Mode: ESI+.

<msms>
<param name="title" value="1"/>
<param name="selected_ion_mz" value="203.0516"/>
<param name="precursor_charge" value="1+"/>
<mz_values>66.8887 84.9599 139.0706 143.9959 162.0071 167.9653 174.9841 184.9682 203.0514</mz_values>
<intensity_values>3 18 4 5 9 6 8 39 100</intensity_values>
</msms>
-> Probably not a sample metabolite as such: calcium adduct ion, CaC6H15N2OS+. Confidence 0.69. Observed at 31 s.

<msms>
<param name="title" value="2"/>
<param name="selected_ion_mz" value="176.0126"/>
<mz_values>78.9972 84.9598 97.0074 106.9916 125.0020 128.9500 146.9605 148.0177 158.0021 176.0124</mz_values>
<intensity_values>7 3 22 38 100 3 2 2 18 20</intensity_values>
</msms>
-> Probably not a sample metabolite as such: calcium adduct ion, CaC6H6N3O+. A better scan would help confirm this. Confidence 0.81. Observed at 31 s.

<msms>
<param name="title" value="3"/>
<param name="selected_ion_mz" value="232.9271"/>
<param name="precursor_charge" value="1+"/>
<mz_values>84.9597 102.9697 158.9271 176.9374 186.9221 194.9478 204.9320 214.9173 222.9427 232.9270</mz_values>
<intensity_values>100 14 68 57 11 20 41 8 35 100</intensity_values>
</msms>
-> Reads as inorganic or metal-containing ion. Confidence 0.80. Observed at 31 s.

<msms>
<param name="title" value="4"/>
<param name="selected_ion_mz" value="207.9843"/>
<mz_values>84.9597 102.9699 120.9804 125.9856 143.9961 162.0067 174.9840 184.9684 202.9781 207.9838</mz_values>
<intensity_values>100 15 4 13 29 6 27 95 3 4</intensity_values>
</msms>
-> Reads as inorganic or metal-containing ion. Confidence 0.80. Observed at 31 s.

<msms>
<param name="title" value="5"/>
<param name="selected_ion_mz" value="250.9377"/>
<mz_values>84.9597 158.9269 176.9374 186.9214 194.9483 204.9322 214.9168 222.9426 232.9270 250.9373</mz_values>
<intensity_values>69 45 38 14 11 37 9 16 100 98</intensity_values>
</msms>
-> Reads as inorganic or metal-containing ion. Confidence 0.80. Observed at 32 s.

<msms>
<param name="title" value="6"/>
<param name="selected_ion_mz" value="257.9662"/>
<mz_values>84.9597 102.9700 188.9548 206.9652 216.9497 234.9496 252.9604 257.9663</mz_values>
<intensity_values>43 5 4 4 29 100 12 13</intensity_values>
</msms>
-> Reads as inorganic or metal-containing ion. Confidence 0.80. Observed at 32 s.

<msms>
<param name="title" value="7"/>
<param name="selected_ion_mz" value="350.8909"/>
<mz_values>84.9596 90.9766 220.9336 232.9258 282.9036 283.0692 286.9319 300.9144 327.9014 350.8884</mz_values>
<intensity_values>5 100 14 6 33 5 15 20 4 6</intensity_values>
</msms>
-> Reads as inorganic or metal-containing ion. Confidence 0.80. Observed at 32 s.

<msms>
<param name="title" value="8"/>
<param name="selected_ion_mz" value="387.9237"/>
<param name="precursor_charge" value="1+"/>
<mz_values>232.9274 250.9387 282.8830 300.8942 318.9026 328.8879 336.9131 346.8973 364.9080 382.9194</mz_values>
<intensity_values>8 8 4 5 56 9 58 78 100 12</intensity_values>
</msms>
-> Reads as inorganic or metal-containing ion. Confidence 0.80. Observed at 33 s.

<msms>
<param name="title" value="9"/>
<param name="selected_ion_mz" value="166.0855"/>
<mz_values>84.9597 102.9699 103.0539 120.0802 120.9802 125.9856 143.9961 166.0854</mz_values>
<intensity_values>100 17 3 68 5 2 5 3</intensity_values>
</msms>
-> The ion is C9H12NO2+. Some main peaks are unassigned, so the spectrum may be mixed. Observed at 33 s.

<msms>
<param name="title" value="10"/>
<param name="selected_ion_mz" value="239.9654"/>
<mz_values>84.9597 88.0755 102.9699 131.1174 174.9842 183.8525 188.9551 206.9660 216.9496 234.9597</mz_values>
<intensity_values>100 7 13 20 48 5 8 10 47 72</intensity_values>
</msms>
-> Reads as inorganic or metal-containing ion. Confidence 0.80. Observed at 33 s.

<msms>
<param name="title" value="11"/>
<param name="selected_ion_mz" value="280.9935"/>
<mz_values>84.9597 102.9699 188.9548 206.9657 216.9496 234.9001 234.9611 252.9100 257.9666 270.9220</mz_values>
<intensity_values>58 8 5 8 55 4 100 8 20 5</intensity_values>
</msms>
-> Reads as inorganic or metal-containing ion. Confidence 0.80. Observed at 33 s.

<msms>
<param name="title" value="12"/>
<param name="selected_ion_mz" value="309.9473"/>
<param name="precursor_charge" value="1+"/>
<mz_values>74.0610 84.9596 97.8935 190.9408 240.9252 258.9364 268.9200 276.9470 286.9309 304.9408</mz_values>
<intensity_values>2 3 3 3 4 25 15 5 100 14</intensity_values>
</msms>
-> Reads as inorganic or metal-containing ion. Confidence 0.80. Observed at 34 s.

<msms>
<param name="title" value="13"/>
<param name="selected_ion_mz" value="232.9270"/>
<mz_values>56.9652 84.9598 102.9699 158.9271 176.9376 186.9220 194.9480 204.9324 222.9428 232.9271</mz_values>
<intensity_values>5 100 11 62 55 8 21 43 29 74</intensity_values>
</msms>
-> Reads as inorganic or metal-containing ion. Confidence 0.80. Observed at 34 s.

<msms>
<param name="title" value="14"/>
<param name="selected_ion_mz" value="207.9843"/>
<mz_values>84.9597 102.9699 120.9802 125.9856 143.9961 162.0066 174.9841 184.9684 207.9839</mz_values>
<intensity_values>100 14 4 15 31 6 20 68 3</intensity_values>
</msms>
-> Reads as inorganic or metal-containing ion. Confidence 0.80. Observed at 34 s.

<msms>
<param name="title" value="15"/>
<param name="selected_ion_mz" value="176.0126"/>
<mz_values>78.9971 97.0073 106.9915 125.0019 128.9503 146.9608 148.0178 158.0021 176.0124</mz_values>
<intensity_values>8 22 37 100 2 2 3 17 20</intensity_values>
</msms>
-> Probably not a sample metabolite as such: calcium adduct ion, CaC6H6N3O+. A better scan would help confirm this. Confidence 0.80. Observed at 34 s.

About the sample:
Source: Homo sapiens
Study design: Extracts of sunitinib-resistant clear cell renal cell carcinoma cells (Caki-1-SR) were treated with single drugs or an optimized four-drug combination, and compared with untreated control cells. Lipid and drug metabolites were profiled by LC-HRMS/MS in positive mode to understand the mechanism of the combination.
Run details: treatment: erlotinib; material: cancer cell extract; method: positive mode LC-MS, Q Exactive
Project: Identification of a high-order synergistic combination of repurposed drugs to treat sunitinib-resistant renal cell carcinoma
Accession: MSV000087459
